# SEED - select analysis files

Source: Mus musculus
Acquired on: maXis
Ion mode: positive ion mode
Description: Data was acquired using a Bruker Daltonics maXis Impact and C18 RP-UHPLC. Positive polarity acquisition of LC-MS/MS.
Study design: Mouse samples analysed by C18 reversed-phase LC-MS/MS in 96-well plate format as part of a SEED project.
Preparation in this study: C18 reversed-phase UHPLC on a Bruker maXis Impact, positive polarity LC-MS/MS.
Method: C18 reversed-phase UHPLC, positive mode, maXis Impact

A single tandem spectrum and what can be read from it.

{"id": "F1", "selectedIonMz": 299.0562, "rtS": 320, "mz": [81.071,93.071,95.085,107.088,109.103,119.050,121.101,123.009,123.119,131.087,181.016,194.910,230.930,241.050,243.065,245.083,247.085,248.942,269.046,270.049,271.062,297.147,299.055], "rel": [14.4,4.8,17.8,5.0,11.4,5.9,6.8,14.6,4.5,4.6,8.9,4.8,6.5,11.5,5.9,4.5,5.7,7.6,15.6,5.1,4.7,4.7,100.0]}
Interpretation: Ion formula C16H11O6+; adduct and structure open. This scan alone may not settle the call.
